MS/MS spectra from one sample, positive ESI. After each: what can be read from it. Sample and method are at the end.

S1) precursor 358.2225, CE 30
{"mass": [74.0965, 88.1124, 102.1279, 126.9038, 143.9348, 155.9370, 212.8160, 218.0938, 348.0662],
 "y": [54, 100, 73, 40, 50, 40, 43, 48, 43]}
Ion formula probably C18H32NO6+. Another ion of the same compound would help confirm this. Some main peaks are unassigned, so the spectrum may be mixed. The spectrum may be mixed. Retention time: 592 s.

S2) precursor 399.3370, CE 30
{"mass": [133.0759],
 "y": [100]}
Ion formula C26H43N2O+; adduct and structure open. Retention time: 588 s.
Annotated peaks: 133.0759: C8H9N2+

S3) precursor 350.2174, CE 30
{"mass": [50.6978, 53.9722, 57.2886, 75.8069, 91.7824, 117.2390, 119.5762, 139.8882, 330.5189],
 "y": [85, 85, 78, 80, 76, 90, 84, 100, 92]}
Ion formula probably C16H32NO7+. Another ion of the same compound would help confirm this. Some main peaks are unassigned, so the spectrum may be mixed. Retention time: 588 s.

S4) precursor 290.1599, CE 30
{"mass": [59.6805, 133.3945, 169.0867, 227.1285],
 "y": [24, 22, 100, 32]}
Ion formula C13H24NO6+; adduct and structure open. A better scan would help confirm this. The spectrum may be mixed. Retention time: 590 s.

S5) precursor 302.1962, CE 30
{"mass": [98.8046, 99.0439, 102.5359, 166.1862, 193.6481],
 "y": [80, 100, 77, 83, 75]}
Ion formula probably C15H28NO5+. A better scan would help confirm this. Some main peaks are unassigned, so the spectrum may be mixed. Retention time: 592 s.

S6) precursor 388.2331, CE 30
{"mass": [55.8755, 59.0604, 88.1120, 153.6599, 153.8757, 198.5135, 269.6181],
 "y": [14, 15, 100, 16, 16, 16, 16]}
Ion formula probably C19H34NO7+. Another ion of the same compound would help confirm this. The spectrum may be mixed. Retention time: 592 s.
Annotated peaks: 88.1120: C5H14N+

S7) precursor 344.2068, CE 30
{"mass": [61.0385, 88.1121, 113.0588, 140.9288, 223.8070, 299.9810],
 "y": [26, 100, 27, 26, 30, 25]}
Ion formula probably C17H30NO6+. Another ion of the same compound would help confirm this. The spectrum may be mixed. Retention time: 592 s.
Annotated peaks: 113.0588: C6H9O2+; 88.1121: C5H14N+

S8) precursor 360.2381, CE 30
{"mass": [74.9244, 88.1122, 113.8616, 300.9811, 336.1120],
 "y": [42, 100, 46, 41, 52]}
Ion formula probably C18H34NO6+. A better scan would help confirm this. Some main peaks are unassigned, so the spectrum may be mixed. The spectrum may be mixed. Retention time: 590 s.

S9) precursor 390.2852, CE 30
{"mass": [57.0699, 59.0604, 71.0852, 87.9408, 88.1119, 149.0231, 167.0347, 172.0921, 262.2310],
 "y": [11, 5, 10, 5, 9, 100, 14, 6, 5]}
Ion formula probably C20H40NO6+. Another ion of the same compound would help confirm this. The spectrum may be mixed. Retention time: 589 s.
Annotated peaks: 149.0231: C8H5O3+; 88.1119: C5H14N+; 71.0852: C5H11+; 57.0699: C4H9+

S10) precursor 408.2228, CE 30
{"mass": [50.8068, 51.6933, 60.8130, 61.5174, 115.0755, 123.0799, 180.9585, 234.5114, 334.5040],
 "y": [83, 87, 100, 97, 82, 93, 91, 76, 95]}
Ion formula probably C18H34NO9+. Another ion of the same compound would help confirm this. Some main peaks are unassigned, so the spectrum may be mixed. The spectrum may be mixed. Retention time: 591 s.

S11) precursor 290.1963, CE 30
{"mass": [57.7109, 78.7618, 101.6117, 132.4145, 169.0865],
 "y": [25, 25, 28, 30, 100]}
Ion formula probably C14H28NO5+. A better scan would help confirm this. Some main peaks are unassigned, so the spectrum may be mixed. The spectrum may be mixed. Retention time: 589 s.

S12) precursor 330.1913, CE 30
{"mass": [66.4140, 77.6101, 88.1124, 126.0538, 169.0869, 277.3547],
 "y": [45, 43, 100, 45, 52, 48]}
Ion formula probably C16H28NO6+. A better scan would help confirm this. The spectrum may be mixed. Retention time: 592 s.

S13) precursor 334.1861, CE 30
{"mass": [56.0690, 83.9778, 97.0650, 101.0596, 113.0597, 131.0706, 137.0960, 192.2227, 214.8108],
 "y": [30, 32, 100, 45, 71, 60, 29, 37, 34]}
C15H28NO7+; most likely C15H24O7 as [M+NH4]+. No structure assigned. A better scan would help confirm this. Retention time: 593 s.
Annotated peaks: 137.0960: C9H13O+; 131.0706: C6H11O3+; 113.0597: C6H9O2+; 101.0596: C5H9O2+; 97.0650: C6H9O+

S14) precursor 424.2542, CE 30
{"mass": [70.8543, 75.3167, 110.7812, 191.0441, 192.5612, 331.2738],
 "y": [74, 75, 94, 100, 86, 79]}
Ion formula probably C19H38NO9+. Another ion of the same compound would help confirm this. Some main peaks are unassigned, so the spectrum may be mixed. Retention time: 592 s.

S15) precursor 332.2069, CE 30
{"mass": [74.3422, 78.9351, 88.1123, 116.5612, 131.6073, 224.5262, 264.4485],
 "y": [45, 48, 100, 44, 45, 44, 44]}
Ion formula C16H30NO6+; adduct and structure open. A better scan would help confirm this. Some main peaks are unassigned, so the spectrum may be mixed. Retention time: 590 s.

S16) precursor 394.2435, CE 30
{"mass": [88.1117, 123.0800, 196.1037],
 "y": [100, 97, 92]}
Ion formula probably C18H36NO8+. Another ion of the same compound would help confirm this. The spectrum may be mixed. Retention time: 592 s.
Annotated peaks: 123.0800: C8H11O+; 88.1117: C5H14N+

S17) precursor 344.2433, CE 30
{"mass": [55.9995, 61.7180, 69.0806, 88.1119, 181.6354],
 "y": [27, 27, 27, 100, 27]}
Ion formula probably C18H34NO5+. Some main peaks are unassigned, so the spectrum may be mixed. The spectrum may be mixed. Retention time: 590 s.

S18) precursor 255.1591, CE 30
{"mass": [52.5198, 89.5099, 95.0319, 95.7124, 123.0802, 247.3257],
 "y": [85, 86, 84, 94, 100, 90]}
Ion formula probably C14H23O4+. A better scan would help confirm this. Some main peaks are unassigned, so the spectrum may be mixed. The spectrum may be mixed. Retention time: 590 s.

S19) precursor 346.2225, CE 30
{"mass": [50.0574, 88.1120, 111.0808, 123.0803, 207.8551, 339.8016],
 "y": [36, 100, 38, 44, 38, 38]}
Ion formula probably C17H32NO6+. A better scan would help confirm this. Retention time: 588 s.
Annotated peaks: 123.0803: C8H11O+; 111.0808: C7H11O+; 88.1120: C5H14N+

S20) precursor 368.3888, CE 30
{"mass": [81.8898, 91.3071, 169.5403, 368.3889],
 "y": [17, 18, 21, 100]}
Ion formula probably C24H50NO+. A better scan would help confirm this. The spectrum may be mixed. Retention time: 588 s.

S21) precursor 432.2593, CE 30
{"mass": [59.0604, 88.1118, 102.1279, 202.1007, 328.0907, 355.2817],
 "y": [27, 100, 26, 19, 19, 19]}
Fragments with one fitting formula: 102.1279 C6H16N+, 88.1118 C5H14N+, 59.0604 C2H7N2+. The spectrum may be mixed. Retention time: 592 s.

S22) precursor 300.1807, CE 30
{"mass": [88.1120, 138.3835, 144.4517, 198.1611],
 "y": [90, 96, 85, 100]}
Ion formula probably C15H26NO5+. A better scan would help confirm this. Retention time: 590 s.
Annotated peaks: 88.1120: C5H14N+

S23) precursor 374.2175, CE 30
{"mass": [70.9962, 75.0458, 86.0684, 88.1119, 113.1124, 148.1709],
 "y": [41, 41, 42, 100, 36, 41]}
Ion formula probably C18H32NO7+. A better scan would help confirm this. Some main peaks are unassigned, so the spectrum may be mixed. The spectrum may be mixed. Retention time: 589 s.

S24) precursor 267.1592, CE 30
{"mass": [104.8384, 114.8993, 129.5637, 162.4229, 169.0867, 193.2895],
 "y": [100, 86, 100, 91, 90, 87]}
Ion formula C15H23O4+; adduct and structure open. A better scan would help confirm this. Some main peaks are unassigned, so the spectrum may be mixed. Retention time: 589 s.

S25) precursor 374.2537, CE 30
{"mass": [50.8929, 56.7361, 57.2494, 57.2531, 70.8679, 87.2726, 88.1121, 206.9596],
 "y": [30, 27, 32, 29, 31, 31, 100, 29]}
Ion formula probably C19H36NO6+. A better scan would help confirm this. Some main peaks are unassigned, so the spectrum may be mixed. The spectrum may be mixed. Retention time: 590 s.

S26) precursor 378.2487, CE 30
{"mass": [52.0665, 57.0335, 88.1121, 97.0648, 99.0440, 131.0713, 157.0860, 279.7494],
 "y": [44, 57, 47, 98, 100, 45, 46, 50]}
Ion formula probably C18H36NO7+. A better scan would help confirm this. The spectrum may be mixed. Retention time: 592 s.
Annotated peaks: 157.0860: C8H13O3+; 99.0440: C5H7O2+; 97.0648: C6H9O+; 57.0335: C3H5O+

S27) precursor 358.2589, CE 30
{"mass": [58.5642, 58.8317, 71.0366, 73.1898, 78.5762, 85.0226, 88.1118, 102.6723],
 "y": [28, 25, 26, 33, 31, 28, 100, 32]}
Ion formula probably C19H36NO5+. A better scan would help confirm this. Some main peaks are unassigned, so the spectrum may be mixed. The spectrum may be mixed. Retention time: 589 s.

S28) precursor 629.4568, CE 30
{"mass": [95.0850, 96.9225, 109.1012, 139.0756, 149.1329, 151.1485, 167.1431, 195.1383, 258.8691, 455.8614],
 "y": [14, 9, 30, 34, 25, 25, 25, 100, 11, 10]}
Ion formula probably C42H61O4+. A better scan would help confirm this. Retention time: 589 s.
Annotated peaks: 195.1383: C12H19O2+; 167.1431: C11H19O+; 151.1485: C11H19+; 149.1329: C11H17+; 139.0756: C8H11O2+; 109.1012: C8H13+; 95.0850: C7H11+

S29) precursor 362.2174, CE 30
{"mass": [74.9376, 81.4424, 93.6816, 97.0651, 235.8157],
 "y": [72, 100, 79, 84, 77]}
Ion formula probably C17H32NO7+. A better scan would help confirm this. Some main peaks are unassigned, so the spectrum may be mixed. Retention time: 591 s.

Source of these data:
Organism: Caenorhabditis elegans
Instrument: Thermo Orbitrap ID-X Tribrid
This injection: method: positive mode lipidomics, C18; medium: NGM plates with OP50, 51 mM NaCl; material: whole worms (day 1 adults); genotype: osm-8(dr170) mutant; time: day 1 adult; sample source: C.Elegans tissue
Dataset: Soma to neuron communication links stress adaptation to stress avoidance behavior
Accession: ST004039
